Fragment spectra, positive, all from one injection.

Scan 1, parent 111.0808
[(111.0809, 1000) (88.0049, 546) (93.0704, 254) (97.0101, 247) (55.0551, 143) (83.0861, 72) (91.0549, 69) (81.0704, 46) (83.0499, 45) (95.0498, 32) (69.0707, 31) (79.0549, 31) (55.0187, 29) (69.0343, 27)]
Likely formula C7H10O ([M+H]+, ion C7H11O+). Observed at 6.9 min.

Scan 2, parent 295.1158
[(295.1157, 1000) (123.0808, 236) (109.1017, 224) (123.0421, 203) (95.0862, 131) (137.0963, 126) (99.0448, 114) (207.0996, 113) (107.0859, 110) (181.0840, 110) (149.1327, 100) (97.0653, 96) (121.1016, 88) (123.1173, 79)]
Ion formula probably C13H20NaO6+. Confidence 0.76. Observed at 7.1 min.
Fragment ions: 295.1157: C13H20NaO6+ (precursor); 207.0996: C10H16NaO3+ loss of C3H4O3; 181.0840: C8H14NaO3+; 149.1327: C11H17+; 137.0963: C9H13O+; 123.1173: C9H15+; 123.0808: C8H11O+; 123.0421: C5H8NaO2+; 121.1016: C9H13+; 109.1017: C8H13+; 107.0859: C8H11+; 99.0448: C5H7O2+; 97.0653: C6H9O+; 95.0862: C7H11+

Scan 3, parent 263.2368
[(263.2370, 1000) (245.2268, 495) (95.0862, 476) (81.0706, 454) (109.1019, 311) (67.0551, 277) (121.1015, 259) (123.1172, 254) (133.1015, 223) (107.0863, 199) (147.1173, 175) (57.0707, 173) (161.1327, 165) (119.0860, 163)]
The ion is C18H31O+. Confidence 1.00. Observed at 7.1 min.
Fragment ions: 263.2370: C18H31O+ (precursor); 245.2268: C18H29+ loss of H2O; 161.1327: C12H17+; 147.1173: C11H15+; 133.1015: C10H13+; 123.1172: C9H15+; 121.1015: C9H13+; 119.0860: C9H11+; 109.1019: C8H13+; 107.0863: C8H11+; 95.0862: C7H11+; 81.0706: C6H9+; 67.0551: C5H7+; 57.0707: C4H9+

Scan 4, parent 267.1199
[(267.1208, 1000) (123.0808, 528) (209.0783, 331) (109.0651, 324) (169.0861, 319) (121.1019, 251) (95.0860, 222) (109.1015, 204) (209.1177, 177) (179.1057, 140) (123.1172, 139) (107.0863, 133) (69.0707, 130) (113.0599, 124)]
Likely formula C12H20O5 ([M+Na]+, ion C12H20NaO5+). Confidence 0.80. Observed at 7.1 min.
Fragment ions: 267.1208: C12H20NaO5+ (precursor); 209.1177: C12H17O3+ loss of H3NaO2; 209.0783: C9H14NaO4+ loss of C3H6O; 169.0861: C9H13O3+ loss of C3H7NaO2; 123.1172: C9H15+; 123.0808: C8H11O+; 121.1019: C9H13+; 113.0599: C6H9O2+; 109.1015: C8H13+; 109.0651: C7H9O+; 107.0863: C8H11+; 95.0860: C7H11+; 69.0707: C5H9+

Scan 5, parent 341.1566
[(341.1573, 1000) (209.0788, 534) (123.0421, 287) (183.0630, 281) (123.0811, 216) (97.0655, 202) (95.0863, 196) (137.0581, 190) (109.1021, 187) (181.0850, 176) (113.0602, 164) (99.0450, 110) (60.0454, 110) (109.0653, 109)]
Likely formula C15H26O7 ([M+Na]+, ion C15H26NaO7+). Confidence 0.79. Observed at 7.1 min.
Fragment ions: 341.1573: C15H26NaO7+ (precursor); 209.0788: C9H14NaO4+; 183.0630: C7H12NaO4+; 137.0581: C6H10NaO2+; 123.0811: C8H11O+; 123.0421: C5H8NaO2+; 113.0602: C6H9O2+; 109.1021: C8H13+; 109.0653: C7H9O+; 99.0450: C5H7O2+; 97.0655: C6H9O+; 95.0863: C7H11+

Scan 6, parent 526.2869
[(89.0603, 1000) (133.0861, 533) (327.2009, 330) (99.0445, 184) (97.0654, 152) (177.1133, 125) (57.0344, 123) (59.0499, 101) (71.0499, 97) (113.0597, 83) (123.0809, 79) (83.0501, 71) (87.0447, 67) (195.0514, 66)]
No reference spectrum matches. Formula: undetermined. By mass alone: 133.0861 C6H13O3+, 123.0809 C8H11O+, 113.0597 C6H9O2+, 99.0445 C5H7O2+, 97.0654 C6H9O+, 89.0603 C4H9O2+, 87.0447 C4H7O2+, 71.0499 C4H7O+. Observed at 7.3 min.

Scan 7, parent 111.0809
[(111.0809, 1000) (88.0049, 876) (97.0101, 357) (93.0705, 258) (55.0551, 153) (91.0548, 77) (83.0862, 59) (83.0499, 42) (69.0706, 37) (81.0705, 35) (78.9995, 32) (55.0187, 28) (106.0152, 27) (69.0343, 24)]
Likely formula C7H10O ([M+H]+, ion C7H11O+). Observed at 7.3 min.

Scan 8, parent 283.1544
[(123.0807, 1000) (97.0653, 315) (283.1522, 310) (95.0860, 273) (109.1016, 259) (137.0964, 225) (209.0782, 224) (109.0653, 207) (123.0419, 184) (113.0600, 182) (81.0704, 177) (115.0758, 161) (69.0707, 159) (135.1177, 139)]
Likely formula C15H22O5 ([M+H]+, ion C15H23O5+). Confidence 0.74. Observed at 7.4 min.
Fragment ions: 283.1522: C15H23O5+ (precursor); 137.0964: C9H13O+; 135.1177: C10H15+; 123.0807: C8H11O+; 115.0758: C6H11O2+; 113.0600: C6H9O2+; 109.1016: C8H13+; 109.0653: C7H9O+; 97.0653: C6H9O+; 95.0860: C7H11+; 81.0704: C6H9+; 69.0707: C5H9+
Chance of each structure for C15H22O5 [M+H]+: artemisinin, CC1CCC2C(C)C(=O)OC3OC4(C)CCC1C32OO4: 0.34; CC(C=CC1(O)C2(C)COC1(C)CC(O)C2)=CC(=O)O: 0.09; CC1CCC23OOC(C)(O2)C2OC3(C1)C(C)C(=O)C2C: 0.05; other: 0.52

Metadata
Sample origin: Homo sapiens
Mass spectrometer: Q Exactive
Study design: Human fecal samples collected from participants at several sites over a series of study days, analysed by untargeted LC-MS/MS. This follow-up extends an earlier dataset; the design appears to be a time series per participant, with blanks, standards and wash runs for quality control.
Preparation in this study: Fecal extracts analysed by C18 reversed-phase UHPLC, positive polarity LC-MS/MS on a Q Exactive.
Material: feces
Time: day 10
Method: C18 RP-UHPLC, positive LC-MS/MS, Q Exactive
Dataset: SEED - Hyperbaric Follow-Up Nov 2020
